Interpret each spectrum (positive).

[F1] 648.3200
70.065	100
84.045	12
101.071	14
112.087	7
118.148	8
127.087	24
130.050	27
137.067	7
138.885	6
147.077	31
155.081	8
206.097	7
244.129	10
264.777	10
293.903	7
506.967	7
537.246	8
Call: Small ions: 147.077 C5H11N2O3+, 130.050 C5H8NO3+, 127.087 C6H11N2O+, 101.071 C4H9N2O+, 70.065 C4H8N+. Often a marker: 70.065 (proline immonium); isomers are possible. No formula scored well. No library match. It comes off at 109 s.

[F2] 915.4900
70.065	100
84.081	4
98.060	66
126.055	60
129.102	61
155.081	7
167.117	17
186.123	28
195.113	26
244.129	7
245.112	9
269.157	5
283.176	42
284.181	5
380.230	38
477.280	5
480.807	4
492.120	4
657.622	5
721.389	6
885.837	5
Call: Small ions: 167.117 C9H15N2O+, 129.102 C6H13N2O+, 126.055 C6H8NO2+, 98.060 C5H8NO+, 70.065 C4H8N+. Often a marker: 70.065 (proline immonium); isomers are possible. No formula scored well. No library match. It comes off at 43 s.

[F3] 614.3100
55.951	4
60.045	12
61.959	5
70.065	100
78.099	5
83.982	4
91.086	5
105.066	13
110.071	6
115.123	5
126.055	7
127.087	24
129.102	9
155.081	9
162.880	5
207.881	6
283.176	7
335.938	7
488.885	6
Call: Small ions: 155.081 C7H11N2O2+, 127.087 C6H11N2O+, 105.066 C3H9N2O2+, 70.065 C4H8N+, 60.045 C2H6NO+. Often a marker: 70.065 (proline immonium); isomers are possible. No formula scored well. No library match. It comes off at 111 s.

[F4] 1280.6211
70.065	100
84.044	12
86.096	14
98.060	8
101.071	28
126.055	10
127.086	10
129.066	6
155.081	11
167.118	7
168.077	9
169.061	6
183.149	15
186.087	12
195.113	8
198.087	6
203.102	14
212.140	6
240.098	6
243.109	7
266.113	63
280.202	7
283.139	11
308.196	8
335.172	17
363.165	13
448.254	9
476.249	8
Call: Small ions: 155.081 C7H11N2O2+, 101.071 C4H9N2O+, 86.096 C5H12N+, 84.044 C4H6NO+, 70.065 C4H8N+. Often a marker: 70.065 (proline immonium); isomers are possible. No formula scored well. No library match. It comes off at 135 s.

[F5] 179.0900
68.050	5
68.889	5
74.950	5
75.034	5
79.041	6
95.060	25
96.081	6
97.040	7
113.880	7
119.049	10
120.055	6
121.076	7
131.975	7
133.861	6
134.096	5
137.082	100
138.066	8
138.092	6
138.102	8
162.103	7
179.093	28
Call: Small ions: 137.082 C6H9N4+, 97.040 C4H5N2O+, 95.060 C5H7N2+. No formula scored well. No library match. It comes off at 573 s.

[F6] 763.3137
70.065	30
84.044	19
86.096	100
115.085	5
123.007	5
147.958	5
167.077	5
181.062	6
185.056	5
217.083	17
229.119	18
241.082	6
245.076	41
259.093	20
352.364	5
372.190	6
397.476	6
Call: Small ions: 86.096 C5H12N+, 84.044 C4H6NO+, 70.065 C4H8N+. Often a marker: 86.096 (leucine or isoleucine immonium), 84.044 (glutamate or glutamine fragment), 70.065 (proline immonium); isomers are possible. No formula scored well. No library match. It comes off at 188 s.

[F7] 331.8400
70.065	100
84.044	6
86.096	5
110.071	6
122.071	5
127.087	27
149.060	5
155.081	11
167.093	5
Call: Small ions: 127.087 C6H11N2O+, 110.071 C5H8N3+, 86.096 C5H12N+, 84.044 C4H6NO+, 70.065 C4H8N+. Often a marker: 70.065 (proline immonium); isomers are possible. No formula scored well. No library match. It comes off at 43 s.

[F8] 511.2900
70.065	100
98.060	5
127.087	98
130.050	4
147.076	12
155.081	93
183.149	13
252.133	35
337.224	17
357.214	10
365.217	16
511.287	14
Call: Small ions: 155.081 C7H11N2O2+, 147.076 C5H11N2O3+, 127.087 C6H11N2O+, 70.065 C4H8N+. Often a marker: 70.065 (proline immonium); isomers are possible. No formula scored well. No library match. It comes off at 63 s.

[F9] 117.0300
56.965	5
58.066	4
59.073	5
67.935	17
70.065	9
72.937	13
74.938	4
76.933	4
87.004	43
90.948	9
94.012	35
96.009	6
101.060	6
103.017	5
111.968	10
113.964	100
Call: No formula scored well. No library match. It comes off at 726 s.

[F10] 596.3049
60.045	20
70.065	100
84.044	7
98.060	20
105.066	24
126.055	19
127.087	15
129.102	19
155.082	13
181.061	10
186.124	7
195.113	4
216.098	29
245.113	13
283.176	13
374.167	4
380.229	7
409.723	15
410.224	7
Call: Small ions: 129.102 C6H13N2O+, 105.066 C3H9N2O2+, 98.060 C5H8NO+, 70.065 C4H8N+, 60.045 C2H6NO+. Often a marker: 70.065 (proline immonium); isomers are possible. No formula scored well. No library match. It comes off at 41 s.

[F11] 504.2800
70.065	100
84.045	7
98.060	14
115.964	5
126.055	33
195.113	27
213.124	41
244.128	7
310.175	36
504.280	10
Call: Fragment formulas: 310.175 C15H24N3O4+, 213.124 C10H17N2O3+, 195.113 C10H15N2O2+, 126.055 C6H8NO2+, 98.060 C5H8NO+, 70.065 C4H8N+. Tentatively O=C(O)C1CCCN1C(=O)C1CCCN1C(=O)C1CCCN1C(=O)C1CCCN1C(=O)C1CCCN1 or a related isomer (C25H37N5O6, [M+H]+). Estimated probability 0.53. It comes off at 95 s.
Possible structures for C25H37N5O6 [M+H]+ (probability): O=C(O)C1CCCN1C(=O)C1CCCN1C(=O)C1CCCN1C(=O)C1CCCN1C(=O)C1CCCN1 0.46; not listed 0.54

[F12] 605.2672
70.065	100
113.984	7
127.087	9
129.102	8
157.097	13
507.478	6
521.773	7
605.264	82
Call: Small ions: 157.097 C7H13N2O2+, 129.102 C6H13N2O+, 127.087 C6H11N2O+, 70.065 C4H8N+. Often a marker: 70.065 (proline immonium); isomers are possible. No formula scored well. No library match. It comes off at 70 s.

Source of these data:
Organism or sample type: Homo sapiens
MS platform: Q Exactive
Preparation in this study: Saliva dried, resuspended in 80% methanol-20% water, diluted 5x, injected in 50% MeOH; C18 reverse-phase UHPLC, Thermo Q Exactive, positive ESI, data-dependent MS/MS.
Material: saliva
Extract: 80% methanol
Time: 10:00 h
Dataset: SEED - Saliva Dataset
Tags: saliva, human, SEED
